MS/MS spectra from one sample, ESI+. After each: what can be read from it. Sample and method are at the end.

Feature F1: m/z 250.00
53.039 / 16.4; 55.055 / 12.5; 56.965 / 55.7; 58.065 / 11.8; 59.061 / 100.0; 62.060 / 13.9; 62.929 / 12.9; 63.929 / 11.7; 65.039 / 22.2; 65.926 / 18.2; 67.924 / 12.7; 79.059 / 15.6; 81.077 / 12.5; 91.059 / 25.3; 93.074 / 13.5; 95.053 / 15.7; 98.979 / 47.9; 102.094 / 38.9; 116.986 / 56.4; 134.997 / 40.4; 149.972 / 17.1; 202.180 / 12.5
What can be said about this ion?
Likely inorganic or metal-containing ion. Elutes at 5.4 min.

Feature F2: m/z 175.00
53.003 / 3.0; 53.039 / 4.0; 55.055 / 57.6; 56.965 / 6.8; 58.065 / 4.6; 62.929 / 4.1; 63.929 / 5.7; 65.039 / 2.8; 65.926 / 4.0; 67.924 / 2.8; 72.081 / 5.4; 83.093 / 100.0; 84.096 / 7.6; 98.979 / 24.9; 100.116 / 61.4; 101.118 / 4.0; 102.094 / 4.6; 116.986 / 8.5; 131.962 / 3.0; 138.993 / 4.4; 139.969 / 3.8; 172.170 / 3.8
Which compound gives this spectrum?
Likely inorganic or metal-containing ion. This scan alone may not settle the call. Elutes at 5.4 min.

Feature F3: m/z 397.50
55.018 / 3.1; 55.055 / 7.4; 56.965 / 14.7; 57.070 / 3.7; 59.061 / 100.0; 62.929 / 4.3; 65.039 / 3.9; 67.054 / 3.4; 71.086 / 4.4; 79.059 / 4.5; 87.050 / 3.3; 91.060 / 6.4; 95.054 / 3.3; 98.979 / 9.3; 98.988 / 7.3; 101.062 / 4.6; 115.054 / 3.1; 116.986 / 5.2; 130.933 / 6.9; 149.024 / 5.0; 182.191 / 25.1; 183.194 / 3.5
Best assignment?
Likely inorganic or metal-containing ion. This scan alone may not settle the call. Elutes at 5.4 min.

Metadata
Source given for the study: Air samples (PM2.5)
Acquired on: Q Exactive HF-X
Preparation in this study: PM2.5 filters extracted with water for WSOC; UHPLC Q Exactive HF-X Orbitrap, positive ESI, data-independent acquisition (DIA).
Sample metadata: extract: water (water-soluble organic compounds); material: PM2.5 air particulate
Study: MCOH LC-Orbitrap HRMS ESI+ WSOC Dataset
